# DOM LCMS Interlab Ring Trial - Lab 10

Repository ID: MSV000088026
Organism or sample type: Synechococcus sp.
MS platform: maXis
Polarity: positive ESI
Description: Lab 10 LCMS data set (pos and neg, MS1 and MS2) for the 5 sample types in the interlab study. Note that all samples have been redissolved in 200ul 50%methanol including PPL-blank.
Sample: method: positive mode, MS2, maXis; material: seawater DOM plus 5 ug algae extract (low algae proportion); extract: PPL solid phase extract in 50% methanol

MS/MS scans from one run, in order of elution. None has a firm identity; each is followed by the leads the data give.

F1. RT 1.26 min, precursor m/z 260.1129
149.0464, 219 = C8H7NO2+• / 150.0549, 1000 = C8H8NO2+ loss of C3H10O4 / 152.0706, 893 = C8H10NO2+ loss of C3H8O4 / 153.0749, 131 / 154.0503, 415 = C7H8NO3+ loss of C4H10O3 / 154.0863, 377 = C8H12NO2+ loss of C3H6O4 / 156.0422, 109 / 164.0707, 671 = C9H10NO2+ loss of C2H8O4 / 166.0496, 160 = C8H8NO3+ loss of C3H10O3 / 167.0577, 177 = C8H9NO3+• / 168.0647, 656 = C8H10NO3+ loss of C3H8O3 / 170.0705, 204 / 182.0805, 247 = C9H12NO3+ loss of C2H6O3 / 186.0748, 167 = C8H12NO4+ loss of C3H6O2 / 200.0905, 108 = C9H14NO4+ loss of C2H4O2 / 209.0676, 114 = C10H11NO4+• / 214.0701, 256 = C9H12NO5+ loss of C2H6O / 245.0894, 130 = C10H15NO6+•
-> Tentatively COC(=O)CNC1=C(OC)C(=O)CC(O)(CO)C1 or a related isomer (C11H17NO6, [M+H]+).
Candidates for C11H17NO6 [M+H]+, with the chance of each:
0.18 COC(=O)CNC1=C(OC)C(=O)CC(O)(CO)C1
0.82 not listed

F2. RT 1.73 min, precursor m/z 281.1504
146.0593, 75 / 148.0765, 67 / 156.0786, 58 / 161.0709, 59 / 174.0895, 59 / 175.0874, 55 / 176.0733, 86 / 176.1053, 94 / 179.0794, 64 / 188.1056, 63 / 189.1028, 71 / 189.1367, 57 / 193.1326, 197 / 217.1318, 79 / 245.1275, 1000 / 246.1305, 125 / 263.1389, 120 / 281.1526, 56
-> Mass differences fit H2O to 263.1389, 2 H2O to 245.1275. Ranked ion formulas (unconfirmed): C14H21N2O4+ 0.25. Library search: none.

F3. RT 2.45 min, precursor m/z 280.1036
145.0636, 96 / 147.0912, 70 = C9H11N2+ loss of C2H3N3O4 / 148.1100, 80 / 149.0609, 92 / 160.0619, 389 = C7H6N5+ loss of C4H8O4 / 162.0409, 70 = C6H4N5O+ loss of C5H10O3 / 162.0901, 122 / 163.0759, 71 / 174.0911, 120 / 178.0700, 80 / 188.0561, 1000 = C8H6N5O+ loss of C3H8O3 / 189.0583, 142 / 190.0851, 76 / 204.1016, 108 / 205.0936, 78 / 206.0668, 92 = C8H8N5O2+ loss of C3H6O2 / 206.1196, 79 / 278.1344, 76
-> Best ion formula, uncertain: C11H14N5O4+.

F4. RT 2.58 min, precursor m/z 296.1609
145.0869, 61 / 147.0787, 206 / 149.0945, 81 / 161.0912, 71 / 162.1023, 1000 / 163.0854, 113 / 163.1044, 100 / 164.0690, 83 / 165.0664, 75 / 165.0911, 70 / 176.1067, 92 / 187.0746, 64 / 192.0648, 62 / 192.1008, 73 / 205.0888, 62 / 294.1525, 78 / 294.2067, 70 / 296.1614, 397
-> Small ions: 165.0911 C10H13O2+, 161.0912 C6H13N2O3+. Ranked ion formulas (unconfirmed): C14H22N3O4+ 0.19. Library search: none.

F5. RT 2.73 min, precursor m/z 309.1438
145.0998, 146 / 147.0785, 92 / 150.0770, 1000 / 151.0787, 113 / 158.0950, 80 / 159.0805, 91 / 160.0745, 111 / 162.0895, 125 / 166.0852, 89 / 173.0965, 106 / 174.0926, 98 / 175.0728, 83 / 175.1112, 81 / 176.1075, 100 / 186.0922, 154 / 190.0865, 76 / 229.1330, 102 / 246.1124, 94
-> Small ions: 150.0770 C6H8N5+. Formula: undetermined. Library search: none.

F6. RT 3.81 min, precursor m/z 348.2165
147.0791, 48 = C10H11O+ / 151.0741, 54 = C9H11O2+ loss of C11H19NO2 / 157.1019, 48 / 159.0813, 50 / 163.0755, 54 = C10H11O2+ loss of C10H19NO2 / 173.0974, 62 / 175.0750, 62 = C11H11O2+ loss of C9H19NO2 / 185.0957, 70 = C13H13O+ loss of C7H17NO3 / 215.1057, 62 = C14H15O2+ loss of C6H15NO2 / 217.0853, 46 = C13H13O3+ loss of C7H17NO / 219.1097, 52 / 243.1387, 53 / 244.2048, 49 = C17H26N+ loss of C3H4O4 / 304.2275, 60 = C19H30NO2+ loss of CO2 / 316.1912, 1000 = C19H26NO3+ loss of CH4O / 317.1941, 220 / 318.2044, 51 = C19H28NO3+ loss of CH2O / 348.2168, 479 = precursor
-> C20H30NO4+; most likely C20H29NO4 as [M+H]+. No structure assigned.

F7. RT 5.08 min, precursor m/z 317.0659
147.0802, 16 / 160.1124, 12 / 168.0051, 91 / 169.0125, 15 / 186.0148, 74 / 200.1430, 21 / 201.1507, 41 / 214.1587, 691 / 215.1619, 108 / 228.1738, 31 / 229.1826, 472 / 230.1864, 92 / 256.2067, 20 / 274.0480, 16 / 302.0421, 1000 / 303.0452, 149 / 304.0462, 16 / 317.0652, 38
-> Composition C16H13O7+; not identified further.

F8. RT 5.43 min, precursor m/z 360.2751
145.1005, 137 = C11H13+ / 147.0789, 127 / 153.0897, 92 = C9H13O2+ / 155.1063, 434 = C9H15O2+ / 157.0988, 93 / 158.1167, 296 = C8H16NO2+ / 160.0840, 100 / 163.0758, 93 = C10H11O2+ loss of C9H27NO3 / 165.0915, 161 / 169.1010, 106 = C13H13+ loss of C6H25NO5 / 172.1328, 1000 = C9H18NO2+ loss of C10H20O3 / 173.1395, 89 / 177.0904, 146 = C11H13O2+ loss of C8H25NO3 / 178.0928, 105 / 179.1052, 113 = C11H15O2+ loss of C8H23NO3 / 190.1443, 458 / 205.0888, 92 / 221.1160, 100
-> Best ion formula, uncertain: C19H38NO5+.

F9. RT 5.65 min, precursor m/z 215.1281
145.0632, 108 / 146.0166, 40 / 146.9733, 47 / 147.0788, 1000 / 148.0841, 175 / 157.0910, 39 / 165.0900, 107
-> Best ion formula, uncertain: C11H19O4+. This ion alone may not settle the call. Some main peaks are unassigned, so the spectrum may be mixed.

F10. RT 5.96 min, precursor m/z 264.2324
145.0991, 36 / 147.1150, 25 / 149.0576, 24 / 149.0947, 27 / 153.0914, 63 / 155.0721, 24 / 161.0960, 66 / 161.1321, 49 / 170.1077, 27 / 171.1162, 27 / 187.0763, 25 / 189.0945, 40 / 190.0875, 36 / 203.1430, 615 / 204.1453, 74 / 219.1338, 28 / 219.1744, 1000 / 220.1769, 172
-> Mass differences fit C2H7N to 219.1744. Ranked ion formulas (unconfirmed): C17H30NO+ 0.11. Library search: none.

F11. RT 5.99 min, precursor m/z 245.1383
147.1167, 45 = C11H15+ loss of CH6O5 / 149.0946, 57 / 153.0902, 1000 = C9H13O2+ loss of C3H8O3 / 154.0939, 50 / 155.0596, 59 / 156.0666, 89 / 157.0763, 80 / 161.0939, 74 / 163.0756, 113 = C10H11O2+ loss of C2H10O3 / 165.0934, 52 / 169.0771, 137 / 170.0828, 163 / 171.1149, 50 / 179.1422, 68 / 181.0866, 99 / 185.1066, 47 / 186.0554, 68
-> C12H21O5+; most likely C12H20O5 as [M+H]+. No structure assigned.

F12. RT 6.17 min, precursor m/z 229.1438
145.0986, 41 / 149.0962, 65 = C10H13O+ loss of C2H8O3 / 149.1328, 33 / 151.0747, 43 = C9H11O2+ loss of C3H10O2 / 151.1118, 1000 = C10H15O+ loss of C2H6O3 / 152.1144, 107 / 152.1443, 32 / 153.0915, 40 = C9H13O2+ loss of C3H8O2 / 153.1201, 34 / 153.9575, 35 / 154.9624, 42 / 161.0960, 102 = C11H13O+ loss of CH8O3 / 164.1177, 36 / 179.1064, 135 = C11H15O2+ loss of CH6O2
-> C12H21O4+; most likely C12H20O4 as [M+H]+. No structure assigned.

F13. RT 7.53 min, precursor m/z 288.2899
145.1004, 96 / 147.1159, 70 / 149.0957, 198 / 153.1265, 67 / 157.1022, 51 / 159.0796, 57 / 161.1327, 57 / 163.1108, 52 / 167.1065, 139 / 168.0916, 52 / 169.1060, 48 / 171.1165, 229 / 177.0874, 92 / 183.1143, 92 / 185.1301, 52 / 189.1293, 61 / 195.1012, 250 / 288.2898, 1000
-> Best ion formula, uncertain: C17H38NO2+.

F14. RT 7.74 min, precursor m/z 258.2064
145.1006, 470 = C11H13+ loss of C3H15NO3 / 147.1167, 203 = C11H15+ loss of C3H13NO3 / 149.1328, 171 = C11H17+ loss of C3H11NO3 / 150.1342, 53 / 152.1416, 59 / 154.1580, 120 = C10H20N+ loss of C4H8O3 / 156.1741, 288 = C10H22N+ loss of C4H6O3 / 157.1810, 111 / 161.1321, 64 = C12H17+ loss of C2H11NO3 / 163.1480, 987 = C12H19+ loss of C2H9NO3 / 164.1523, 88 / 171.1191, 68 / 173.1325, 198 = C13H17+ loss of CH11NO3 / 180.1738, 1000 = C12H22N+ loss of C2H6O3 / 181.1576, 218 = C12H21O+ loss of C2H7NO2 / 181.1782, 225 / 182.1583, 50 / 198.1837, 126 = C12H24NO+ loss of C2H4O2
-> C14H28NO3+; most likely C14H27NO3 as [M+H]+. No structure assigned.

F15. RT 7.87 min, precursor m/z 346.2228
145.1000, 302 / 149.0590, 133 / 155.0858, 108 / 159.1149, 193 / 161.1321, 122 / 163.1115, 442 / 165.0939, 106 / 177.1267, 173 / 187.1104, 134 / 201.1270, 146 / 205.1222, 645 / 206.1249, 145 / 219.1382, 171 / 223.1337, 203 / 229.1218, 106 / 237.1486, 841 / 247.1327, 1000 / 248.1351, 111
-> Small ions: 145.1000 C11H13+. Ranked ion formulas (unconfirmed): C17H32NO6+ 0.49. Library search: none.

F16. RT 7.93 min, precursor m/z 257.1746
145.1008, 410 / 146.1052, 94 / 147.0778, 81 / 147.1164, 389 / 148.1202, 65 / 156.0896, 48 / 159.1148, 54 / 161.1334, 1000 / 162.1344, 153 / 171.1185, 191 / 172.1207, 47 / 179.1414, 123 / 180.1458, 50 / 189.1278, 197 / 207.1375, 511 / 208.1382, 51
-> Best ion formula, uncertain: C14H25O4+. This spectrum alone may not be enough to confirm it.

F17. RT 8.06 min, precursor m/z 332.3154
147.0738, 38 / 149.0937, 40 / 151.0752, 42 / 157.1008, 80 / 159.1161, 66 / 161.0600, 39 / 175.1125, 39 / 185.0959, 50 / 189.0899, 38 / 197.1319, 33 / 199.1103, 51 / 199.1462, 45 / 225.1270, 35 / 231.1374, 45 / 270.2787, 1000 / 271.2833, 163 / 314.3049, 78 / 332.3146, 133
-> Ranked ion formulas (unconfirmed): C19H42NO3+ 0.86. If C19H42NO3+: fragment formulas: 314.3049 C19H40NO2+, 270.2787 C17H36NO+. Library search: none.

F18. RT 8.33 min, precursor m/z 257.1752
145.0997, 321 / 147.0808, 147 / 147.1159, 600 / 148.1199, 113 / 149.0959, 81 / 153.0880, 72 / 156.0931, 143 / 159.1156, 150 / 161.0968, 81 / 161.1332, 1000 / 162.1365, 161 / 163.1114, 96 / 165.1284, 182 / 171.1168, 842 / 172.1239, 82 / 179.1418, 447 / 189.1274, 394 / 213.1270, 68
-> Formula: undetermined. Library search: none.

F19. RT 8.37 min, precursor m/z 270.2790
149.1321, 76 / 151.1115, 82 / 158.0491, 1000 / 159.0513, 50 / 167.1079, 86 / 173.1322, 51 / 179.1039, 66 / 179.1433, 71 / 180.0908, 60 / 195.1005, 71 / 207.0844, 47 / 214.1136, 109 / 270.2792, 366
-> Formula: undetermined. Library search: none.

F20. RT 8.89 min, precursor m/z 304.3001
145.1003, 22 / 147.0790, 24 / 151.1136, 20 / 157.1009, 46 / 161.0966, 30 / 169.0990, 38 / 170.1083, 23 / 172.0860, 25 / 173.0956, 20 / 175.0750, 20 / 203.1437, 21 / 212.2371, 1000 = C14H30N+ loss of C7H8 / 213.1289, 26 / 213.2404, 173 / 217.0887, 23 / 227.1436, 23 / 243.1378, 25 / 304.2999, 145 = precursor
-> Composition C21H38N+; not identified further. Likely class: Benzene and substituted derivatives. A better scan would help confirm this.

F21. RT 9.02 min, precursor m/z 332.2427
145.1006, 460 = C11H13+ loss of C6H21NO5 / 147.1163, 93 = C11H15+ loss of C6H19NO5 / 149.0950, 274 = C10H13O+ loss of C7H21NO4 / 149.1310, 75 = C11H17+ loss of C6H17NO5 / 151.0736, 68 / 156.1724, 84 / 157.1008, 98 = C12H13+ loss of C5H21NO5 / 159.1162, 207 = C12H15+ loss of C5H19NO5 / 161.1319, 130 = C12H17+ loss of C5H17NO5 / 163.1481, 197 = C12H19+ loss of C5H15NO5 / 165.1651, 68 / 167.1070, 95 = C10H15O2+ loss of C7H19NO3 / 175.1143, 63 / 187.1475, 1000 = C14H19+ loss of C3H15NO5 / 188.1508, 175 / 189.1631, 91 = C14H21+ loss of C3H13NO5 / 197.1339, 108 / 205.1574, 395 = C14H21O+ loss of C3H13NO4
-> Best ion formula, uncertain: C17H34NO5+.

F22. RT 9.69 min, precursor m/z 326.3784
145.0637, 9 / 145.1012, 19 / 147.0783, 11 / 147.1163, 11 / 149.0959, 19 / 149.1334, 18 / 183.0840, 9 / 184.2064, 35 / 186.1913, 8 / 186.2211, 518 = C12H28N+ loss of C10H20 / 187.2247, 57 / 191.1796, 11 / 193.1214, 12 / 195.1381, 11 / 209.1159, 28 / 209.1902, 29 / 219.1730, 8 / 326.3780, 1000 = precursor
-> Tentatively Didecyl-dimethylammonium, CCCCCCCCCC[N+](C)(C)CCCCCCCCCC or a related isomer (C22H48N, [M]+). Likely class: Organonitrogen compounds. A better scan would help confirm this.
Candidates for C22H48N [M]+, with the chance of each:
0.61 Didecyl-dimethylammonium, CCCCCCCCCC[N+](C)(C)CCCCCCCCCC
0.39 not listed

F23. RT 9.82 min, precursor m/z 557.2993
147.1162, 17 / 151.1459, 14 / 163.1474, 14 / 179.1801, 12 / 191.0006, 26 / 221.2272, 17 / 239.2371, 347 = C16H31O+ / 240.2410, 56 / 257.2476, 71 = C16H33O2+ / 263.1272, 11 / 275.2599, 29 / 276.2667, 13 / 279.1983, 14 / 313.2739, 1000 = C19H37O3+ / 314.2768, 155 / 315.2811, 16 / 331.2835, 34 / 557.3060, 17
-> Tentatively the lipid SQMG 16:0 (C25H48O11S, [M+H]+).

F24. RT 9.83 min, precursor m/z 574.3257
151.1484, 21 / 190.9995, 14 / 209.0097, 19 / 221.2261, 25 / 239.2366, 576 = C16H31O+ / 240.2404, 75 / 257.2481, 56 / 258.2504, 11 / 275.2571, 24 / 313.2737, 1000 = C19H37O3+ / 314.2772, 190 / 315.2857, 15 / 331.2814, 29 / 539.2814, 12
-> Tentatively the lipid SQMG 16:0 (C25H48O11S, [M+NH4]+).

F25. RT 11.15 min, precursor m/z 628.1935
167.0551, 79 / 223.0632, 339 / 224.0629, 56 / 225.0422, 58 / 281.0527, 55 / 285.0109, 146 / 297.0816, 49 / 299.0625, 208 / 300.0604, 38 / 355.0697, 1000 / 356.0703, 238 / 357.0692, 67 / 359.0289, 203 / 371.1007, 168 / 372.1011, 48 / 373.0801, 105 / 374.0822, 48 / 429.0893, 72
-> Reads as siloxane background ion.
